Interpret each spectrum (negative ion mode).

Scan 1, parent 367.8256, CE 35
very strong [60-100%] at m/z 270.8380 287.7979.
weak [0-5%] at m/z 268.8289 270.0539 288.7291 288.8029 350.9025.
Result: Reads as inorganic or metal-containing ion.

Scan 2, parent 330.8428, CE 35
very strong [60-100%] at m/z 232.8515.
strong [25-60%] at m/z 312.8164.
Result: Reads as inorganic or metal-containing ion. This scan alone may not settle the call.

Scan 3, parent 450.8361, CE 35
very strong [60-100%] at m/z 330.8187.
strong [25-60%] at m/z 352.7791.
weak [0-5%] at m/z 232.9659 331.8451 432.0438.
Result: Reads as inorganic or metal-containing ion.

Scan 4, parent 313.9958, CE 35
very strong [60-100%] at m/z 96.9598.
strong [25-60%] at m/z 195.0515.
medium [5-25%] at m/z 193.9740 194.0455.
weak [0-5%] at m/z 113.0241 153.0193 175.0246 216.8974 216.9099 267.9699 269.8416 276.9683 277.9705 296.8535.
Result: Reads as inorganic or metal-containing ion.

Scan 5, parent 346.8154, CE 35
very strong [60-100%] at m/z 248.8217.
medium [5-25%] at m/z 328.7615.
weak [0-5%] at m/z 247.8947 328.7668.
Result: Reads as inorganic or metal-containing ion.

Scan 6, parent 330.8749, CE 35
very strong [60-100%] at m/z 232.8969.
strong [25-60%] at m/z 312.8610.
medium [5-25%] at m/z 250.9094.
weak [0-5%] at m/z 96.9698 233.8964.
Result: Reads as inorganic or metal-containing ion.

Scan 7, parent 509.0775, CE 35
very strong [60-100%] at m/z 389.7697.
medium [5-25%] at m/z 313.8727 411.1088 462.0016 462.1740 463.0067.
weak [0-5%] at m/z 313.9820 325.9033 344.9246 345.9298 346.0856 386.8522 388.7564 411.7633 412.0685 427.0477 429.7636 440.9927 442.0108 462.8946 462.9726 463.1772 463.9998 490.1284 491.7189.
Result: Reads as inorganic or metal-containing ion.

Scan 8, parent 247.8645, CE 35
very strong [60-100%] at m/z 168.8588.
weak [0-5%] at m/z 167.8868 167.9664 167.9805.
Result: Reads as inorganic or metal-containing ion.

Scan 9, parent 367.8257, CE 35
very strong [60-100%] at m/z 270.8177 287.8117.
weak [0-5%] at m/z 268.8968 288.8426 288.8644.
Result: Reads as inorganic or metal-containing ion.

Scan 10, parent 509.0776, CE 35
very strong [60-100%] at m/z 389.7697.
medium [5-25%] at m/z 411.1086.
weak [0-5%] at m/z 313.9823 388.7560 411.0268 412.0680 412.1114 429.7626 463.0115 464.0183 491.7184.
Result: Reads as inorganic or metal-containing ion.

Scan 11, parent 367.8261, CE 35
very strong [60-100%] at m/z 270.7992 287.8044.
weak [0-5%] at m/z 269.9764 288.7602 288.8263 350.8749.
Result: Reads as inorganic or metal-containing ion.

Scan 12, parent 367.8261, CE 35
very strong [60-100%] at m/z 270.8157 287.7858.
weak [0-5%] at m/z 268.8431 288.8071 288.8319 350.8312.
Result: Reads as inorganic or metal-containing ion.

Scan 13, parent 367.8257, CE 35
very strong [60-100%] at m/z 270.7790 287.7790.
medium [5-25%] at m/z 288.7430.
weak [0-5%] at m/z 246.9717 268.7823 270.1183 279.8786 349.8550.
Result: Reads as inorganic or metal-containing ion.

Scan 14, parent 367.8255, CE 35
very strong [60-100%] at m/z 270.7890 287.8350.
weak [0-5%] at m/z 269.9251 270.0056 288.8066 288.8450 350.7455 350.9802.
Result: Reads as inorganic or metal-containing ion.

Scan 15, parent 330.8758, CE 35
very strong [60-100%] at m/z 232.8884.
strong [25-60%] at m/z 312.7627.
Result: Reads as inorganic or metal-containing ion. This scan alone may not settle the call.

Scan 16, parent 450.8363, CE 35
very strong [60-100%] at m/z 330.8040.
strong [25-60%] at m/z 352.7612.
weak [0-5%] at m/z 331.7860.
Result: Reads as inorganic or metal-containing ion. This scan alone may not settle the call.

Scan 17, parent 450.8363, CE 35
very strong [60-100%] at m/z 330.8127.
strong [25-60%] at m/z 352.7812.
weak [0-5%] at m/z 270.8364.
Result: Reads as inorganic or metal-containing ion. This scan alone may not settle the call.

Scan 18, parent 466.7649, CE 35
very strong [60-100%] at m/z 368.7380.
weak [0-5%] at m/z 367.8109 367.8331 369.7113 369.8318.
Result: Reads as inorganic or metal-containing ion.

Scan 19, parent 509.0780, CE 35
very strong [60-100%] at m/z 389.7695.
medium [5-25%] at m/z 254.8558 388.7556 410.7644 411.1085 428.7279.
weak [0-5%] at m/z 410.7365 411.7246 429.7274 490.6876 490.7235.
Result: Reads as inorganic or metal-containing ion.
